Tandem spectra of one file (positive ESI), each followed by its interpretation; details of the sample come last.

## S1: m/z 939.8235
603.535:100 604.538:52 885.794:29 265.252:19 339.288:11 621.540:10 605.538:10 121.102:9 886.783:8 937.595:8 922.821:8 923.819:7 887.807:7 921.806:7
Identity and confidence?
Precursor loses 3 H2O to 885.794. Best ion formula, uncertain: C57H111O9+. Retention 7.6 min.

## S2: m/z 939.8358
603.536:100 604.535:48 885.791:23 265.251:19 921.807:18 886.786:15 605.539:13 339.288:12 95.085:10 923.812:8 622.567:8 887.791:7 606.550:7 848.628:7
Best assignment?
Best ion formula, uncertain: C61H111O6+. Retention 7.6 min.

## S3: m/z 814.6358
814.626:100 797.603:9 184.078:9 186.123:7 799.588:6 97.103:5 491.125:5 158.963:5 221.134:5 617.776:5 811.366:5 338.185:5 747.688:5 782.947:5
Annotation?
Precursor loses NH3 to 797.603. A weak lead: PC 38:2, C46H88NO8P, [M+H]+. Retention 8.0 min.

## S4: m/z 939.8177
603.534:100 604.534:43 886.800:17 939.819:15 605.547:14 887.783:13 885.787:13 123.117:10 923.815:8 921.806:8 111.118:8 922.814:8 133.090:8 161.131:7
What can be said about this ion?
Precursor loses 3 H2O to 885.787. Best ion formula, uncertain: C60H108NO6+. What was isolated is the M+1 isotope of that ion. Retention 7.3 min.

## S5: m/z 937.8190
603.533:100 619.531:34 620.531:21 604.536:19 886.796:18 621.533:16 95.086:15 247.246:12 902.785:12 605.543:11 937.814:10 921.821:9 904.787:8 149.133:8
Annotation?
Best ion formula, uncertain: C61H109O6+. Retention 8.4 min.

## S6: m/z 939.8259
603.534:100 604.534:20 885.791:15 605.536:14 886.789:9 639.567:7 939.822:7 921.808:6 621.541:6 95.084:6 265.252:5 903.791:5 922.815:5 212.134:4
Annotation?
Precursor loses 3 H2O to 885.791. Best ion formula, uncertain: C61H111O6+. Retention 7.5 min.

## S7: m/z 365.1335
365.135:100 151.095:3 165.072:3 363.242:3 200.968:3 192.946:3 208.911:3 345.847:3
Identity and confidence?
Best ion formula, uncertain: C20H22NaO5+. This ion alone may not settle the call. Retention 8.4 min.

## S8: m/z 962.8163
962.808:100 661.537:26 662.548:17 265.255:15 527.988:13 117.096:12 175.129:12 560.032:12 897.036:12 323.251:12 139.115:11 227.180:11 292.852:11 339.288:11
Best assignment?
Assigned ions: 662.548 C44H72NO3+, 661.537 C41H73O6+, 339.288 C21H39O3+, 227.180 C17H23+. Best ion formula, uncertain: C62H108NO6+. Retention 7.5 min.

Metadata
Sample origin: Homo sapiens
Instrument: maXis
Material: skin swab
Title: Topobiographical molecular analysis of human skin
